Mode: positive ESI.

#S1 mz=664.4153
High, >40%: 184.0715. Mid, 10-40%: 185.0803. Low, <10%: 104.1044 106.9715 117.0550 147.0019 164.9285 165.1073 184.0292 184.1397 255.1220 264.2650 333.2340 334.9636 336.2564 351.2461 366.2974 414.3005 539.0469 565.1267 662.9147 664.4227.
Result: Fragments with one fitting formula: 117.0550 C5H9O3+. Formula: undetermined. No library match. It comes off at 7.8 min.

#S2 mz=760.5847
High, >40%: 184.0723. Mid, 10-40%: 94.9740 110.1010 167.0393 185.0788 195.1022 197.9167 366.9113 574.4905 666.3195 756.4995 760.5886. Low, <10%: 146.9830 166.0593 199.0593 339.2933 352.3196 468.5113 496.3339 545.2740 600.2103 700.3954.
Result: Likely the lipid PC 34:1 (C42H82NO8P, [M+H]+). (p = 0.74). It comes off at 7.3 min.
Peaks:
195.1022 = C11H15O3+
199.0593 = C9H11O5+
352.3196 = C22H42NO2+
468.5113 = C31H66NO+
760.5886 = precursor

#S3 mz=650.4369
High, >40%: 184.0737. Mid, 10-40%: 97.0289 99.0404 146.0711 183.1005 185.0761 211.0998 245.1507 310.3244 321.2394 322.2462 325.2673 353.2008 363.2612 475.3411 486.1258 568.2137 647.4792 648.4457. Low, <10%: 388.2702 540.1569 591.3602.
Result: C33H65NO9P+; most likely C33H64NO9P as [M+H]+. No structure assigned. Class: Glycerophospholipids. A better scan would help confirm this. (p = 0.78). It comes off at 8.0 min.
Peaks:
97.0289 = C5H5O2+
183.1005 = C10H15O3+
211.0998 = C14H13NO+•
388.2702 = C20H38NO6+

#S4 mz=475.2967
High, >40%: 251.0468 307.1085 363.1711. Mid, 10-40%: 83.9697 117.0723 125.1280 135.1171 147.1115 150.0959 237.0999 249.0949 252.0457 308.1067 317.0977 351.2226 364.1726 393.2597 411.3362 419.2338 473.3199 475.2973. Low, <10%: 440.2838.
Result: Best ion formula, uncertain: C28H44O4P+. Class: Organic phosphoric acids and derivatives. (p = 0.83). It comes off at 8.7 min.
Ranked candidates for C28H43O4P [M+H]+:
CC(C)(C)CC(C)(C)c1ccc(OP(=O)(O)Oc2ccc(C(C)(C)CC(C)(C)C)cc2)cc1, p=20%
bis(2,4-ditert-butylphenyl) hydrogen phosphate, CC(C)(C)c1ccc(OP(=O)(O)Oc2ccc(C(C)(C)C)cc2C(C)(C)C)c(C(C)(C)C)c1, p=10%
bis(4-tert-butylphenyl) 2-ethylhexyl phosphate, CCCCC(CC)COP(=O)(Oc1ccc(C(C)(C)C)cc1)Oc1ccc(C(C)(C)C)cc1, p=3%
not listed, p=67%
Peaks:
135.1171 = C10H15+
251.0468 = C12H12O4P+
307.1085 = C16H20O4P+
363.1711 = C20H28O4P+
419.2338 = C24H36O4P+ (loss of C4H8)
475.2973 = precursor

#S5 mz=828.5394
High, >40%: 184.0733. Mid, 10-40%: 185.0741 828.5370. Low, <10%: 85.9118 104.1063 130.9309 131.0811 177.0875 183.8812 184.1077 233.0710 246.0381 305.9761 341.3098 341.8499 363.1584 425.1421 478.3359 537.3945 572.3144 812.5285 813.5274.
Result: C44H79NO11P+; most likely C44H78NO11P as [M+H]+. No structure assigned. (p = 0.74). It comes off at 8.7 min.
Ranked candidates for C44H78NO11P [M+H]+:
CCCCCC=CCC1C(=CC2OC2CCCC(=O)OC(COC(=O)CCCCCCCCCCCCCCC)COP(=O)([O-])OCC[N+](C)(C)C)C(=O)CC1O, p=30%
CCC=CCC(O)C=CC1C2CC(OO2)C1CC=CCCCC(=O)OC(COC(=O)CCCCCCCCCCCCCCC)COP(=O)([O-])OCC[N+](C)(C)C, p=7%
not listed, p=63%
Peaks:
104.1063 = C5H14NO+
478.3359 = C24H48NO8+
828.5370 = precursor

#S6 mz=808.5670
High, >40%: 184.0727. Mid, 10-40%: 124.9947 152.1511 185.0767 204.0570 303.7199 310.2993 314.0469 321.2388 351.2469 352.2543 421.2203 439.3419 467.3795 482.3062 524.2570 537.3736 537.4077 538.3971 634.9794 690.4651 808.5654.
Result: C42H83NO11P+; most likely C42H82NO11P as [M+H]+. No structure assigned. A better scan would help confirm this. (p = 0.76). It comes off at 7.9 min.
Ranked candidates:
CCCCCCCCCCCCCCCC(=O)OCC(COP(=O)([O-])OCC[N+](C)(C)C)OC(=O)CCCCCCCC1OOC(CCCCCCCC)O1 as [M+H]+, p=35%
CCCCCCCCCCCCCCCC(=O)OCC(COP(=O)(O)OCC[N+](C)(C)C)OC(=O)CCCCCCCC1OOOC1CCCCCCCC as [M]+, p=8%
not listed, p=57%
Peaks:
439.3419 = C26H47O5+
690.4651 = C40H67O7P+•
808.5654 = precursor

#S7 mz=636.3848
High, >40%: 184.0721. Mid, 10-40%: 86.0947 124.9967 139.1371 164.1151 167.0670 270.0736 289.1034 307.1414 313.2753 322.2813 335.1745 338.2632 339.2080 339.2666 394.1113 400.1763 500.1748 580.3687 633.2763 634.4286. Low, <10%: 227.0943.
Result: Best ion formula, uncertain: C31H59NO10P+. (p = 0.59). It comes off at 7.0 min.
Peaks:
270.0736 = C8H17NO7P+
289.1034 = C9H22O8P+
307.1414 = C16H21NO5+•
313.2753 = C19H37O3+
335.1745 = C18H25NO5+•
339.2080 = C19H32O3P+

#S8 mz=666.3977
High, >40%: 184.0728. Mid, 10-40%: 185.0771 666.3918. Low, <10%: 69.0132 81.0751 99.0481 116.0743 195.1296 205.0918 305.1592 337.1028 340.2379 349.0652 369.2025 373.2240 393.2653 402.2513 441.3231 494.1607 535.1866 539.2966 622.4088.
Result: Likely the lipid PC 24:2;O3 (C32H60NO11P, [M+H]+). (p = 0.83). It comes off at 7.1 min.
Peaks:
305.1592 = C14H25O7+
369.2025 = C16H34O7P+
373.2240 = C19H33O7+
393.2653 = C23H37O5+
441.3231 = C25H45O6+
539.2966 = C25H48O10P+
622.4088 = C31H61NO9P+ (loss of CO2)
666.3918 = precursor

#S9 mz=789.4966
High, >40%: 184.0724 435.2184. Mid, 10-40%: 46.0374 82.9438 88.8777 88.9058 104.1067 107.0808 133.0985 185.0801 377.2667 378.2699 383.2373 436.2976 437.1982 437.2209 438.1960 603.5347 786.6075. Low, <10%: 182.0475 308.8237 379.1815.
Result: Fragments with one fitting formula: 107.0808 C3H11N2O2+, 104.1067 C5H14NO+. Formula: undetermined. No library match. It comes off at 8.2 min.

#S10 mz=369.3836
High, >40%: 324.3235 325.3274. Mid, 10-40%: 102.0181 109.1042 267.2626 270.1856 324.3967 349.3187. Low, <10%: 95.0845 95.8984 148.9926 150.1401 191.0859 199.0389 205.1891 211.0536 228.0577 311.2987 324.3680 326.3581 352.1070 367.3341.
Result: Best ion formula, uncertain: C23H49N2O+. It comes off at 7.9 min.

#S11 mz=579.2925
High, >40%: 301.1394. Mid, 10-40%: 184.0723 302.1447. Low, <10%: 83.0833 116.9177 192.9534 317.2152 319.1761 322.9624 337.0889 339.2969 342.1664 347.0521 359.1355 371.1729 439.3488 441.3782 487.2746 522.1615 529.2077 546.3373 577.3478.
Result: Best ion formula, uncertain: C32H44NaO8+. (p = 0.81). It comes off at 7.5 min.
Peaks:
301.1394 = C16H22NaO4+
319.1761 = C15H27O7+
337.0889 = C14H18NaO8+

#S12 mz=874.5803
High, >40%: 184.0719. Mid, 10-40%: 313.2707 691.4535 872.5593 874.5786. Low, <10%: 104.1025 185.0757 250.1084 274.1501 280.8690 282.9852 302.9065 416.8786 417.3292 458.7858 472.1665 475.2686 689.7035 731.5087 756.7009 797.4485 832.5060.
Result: Best ion formula, uncertain: C46H85NO12P+. (p = 0.81). It comes off at 8.8 min.
Peaks:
250.1084 = C13H16NO4+
282.9852 = C7H8O10P+
691.4535 = C36H68O10P+
874.5786 = precursor

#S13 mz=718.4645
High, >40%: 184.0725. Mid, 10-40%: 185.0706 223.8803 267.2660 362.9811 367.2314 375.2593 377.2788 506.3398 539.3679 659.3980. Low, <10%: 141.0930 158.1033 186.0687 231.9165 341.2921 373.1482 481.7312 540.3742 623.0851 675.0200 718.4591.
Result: A weak lead: PS 31:2, C37H68NO10P, [M+H]+. (p = 0.57). It comes off at 8.2 min.

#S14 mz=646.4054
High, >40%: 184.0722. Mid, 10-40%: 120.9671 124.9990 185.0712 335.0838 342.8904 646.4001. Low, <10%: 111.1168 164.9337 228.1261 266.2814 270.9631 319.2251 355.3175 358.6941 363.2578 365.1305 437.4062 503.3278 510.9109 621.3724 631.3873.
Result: A weak lead: PS 27:1, C33H62NO10P, [M+H-H2O]+. (p = 0.57). It comes off at 7.6 min.
Peaks:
111.1168 = C8H15+
124.9990 = C2H6O4P+
319.2251 = C20H31O3+
503.3278 = C30H48O4P+
646.4001 = precursor

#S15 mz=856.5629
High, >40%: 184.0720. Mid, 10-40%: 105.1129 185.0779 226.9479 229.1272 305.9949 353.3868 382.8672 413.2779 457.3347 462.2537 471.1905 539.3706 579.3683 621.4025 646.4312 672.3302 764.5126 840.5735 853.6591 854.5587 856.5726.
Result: Best ion formula, uncertain: C46H83NO11P+. A better scan would help confirm this. It comes off at 8.8 min.

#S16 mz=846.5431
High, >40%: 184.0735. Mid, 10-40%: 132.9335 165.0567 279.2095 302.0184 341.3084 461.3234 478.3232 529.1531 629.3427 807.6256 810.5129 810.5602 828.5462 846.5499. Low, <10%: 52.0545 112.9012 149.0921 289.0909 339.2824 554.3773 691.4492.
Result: Best ion formula, uncertain: C44H81NO12P+. A better scan would help confirm this. (p = 0.80). It comes off at 7.9 min.
Peaks:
165.0567 = C12H7N+•
289.0909 = C12H17O8+
302.0184 = C11H11O8P+•
341.3084 = C24H39N+•
461.3234 = C28H45O5+
478.3232 = C28H47O4P+•
629.3427 = C32H54O10P+
846.5499 = precursor

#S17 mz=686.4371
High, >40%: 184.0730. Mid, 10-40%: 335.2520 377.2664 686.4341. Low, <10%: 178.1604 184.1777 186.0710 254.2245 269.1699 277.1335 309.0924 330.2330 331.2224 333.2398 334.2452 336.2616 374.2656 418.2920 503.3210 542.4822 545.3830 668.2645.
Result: A weak lead: PS O-30:4, C36H64NO9P, [M+H]+. (p = 0.57). It comes off at 8.1 min.
Peaks:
377.2664 = C23H37O4+

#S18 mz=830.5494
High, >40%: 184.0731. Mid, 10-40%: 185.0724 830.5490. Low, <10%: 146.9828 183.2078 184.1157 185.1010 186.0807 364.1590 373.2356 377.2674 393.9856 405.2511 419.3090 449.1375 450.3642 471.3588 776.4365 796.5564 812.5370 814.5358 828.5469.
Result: Ion formula C44H81NO11P+; adduct and structure open. A better scan would help confirm this. (p = 0.91). It comes off at 8.6 min.
Peaks:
377.2674 = C23H37O4+
471.3588 = C27H52O4P+
830.5490 = precursor

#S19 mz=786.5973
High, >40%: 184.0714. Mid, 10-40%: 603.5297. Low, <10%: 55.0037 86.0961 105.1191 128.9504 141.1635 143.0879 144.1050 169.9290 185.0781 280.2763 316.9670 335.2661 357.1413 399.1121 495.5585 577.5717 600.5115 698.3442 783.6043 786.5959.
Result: Ion formula C44H85NO8P+; adduct and structure open. It comes off at 8.3 min.

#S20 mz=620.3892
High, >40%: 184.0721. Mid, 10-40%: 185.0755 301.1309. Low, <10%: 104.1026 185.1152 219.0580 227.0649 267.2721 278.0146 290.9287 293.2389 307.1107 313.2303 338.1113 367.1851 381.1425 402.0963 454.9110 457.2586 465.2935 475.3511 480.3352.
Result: Best ion formula, uncertain: C31H59NO9P+. A better scan would help confirm this. (p = 0.81). It comes off at 7.5 min.
Peaks:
301.1309 = C17H19NO4+•

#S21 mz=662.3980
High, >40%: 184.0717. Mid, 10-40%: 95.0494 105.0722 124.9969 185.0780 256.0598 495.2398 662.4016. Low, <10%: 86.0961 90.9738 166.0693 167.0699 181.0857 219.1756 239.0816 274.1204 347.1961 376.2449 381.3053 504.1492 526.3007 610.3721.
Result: Best ion formula, uncertain: C33H61NO10P+. A better scan would help confirm this. It comes off at 7.4 min.

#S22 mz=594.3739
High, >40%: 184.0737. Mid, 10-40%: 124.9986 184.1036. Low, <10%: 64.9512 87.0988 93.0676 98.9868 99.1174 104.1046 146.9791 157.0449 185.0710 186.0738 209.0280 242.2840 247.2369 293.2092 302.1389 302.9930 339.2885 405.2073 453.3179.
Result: A weak lead: PC 21:1;O, C29H56NO9P, [M+H]+. (p = 0.57). It comes off at 7.1 min.
Peaks:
99.1174 = C7H15+
242.2840 = C16H36N+
302.1389 = C17H20NO4+
339.2885 = C21H39O3+

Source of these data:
Species: Mus musculus
MS platform: maXis
Run details: genotype: specific pathogen free; sex: female; health: healthy; method: extraction methanol-water (1:1); C18 positive ESI; extract: methanol-water (1:1)
Title: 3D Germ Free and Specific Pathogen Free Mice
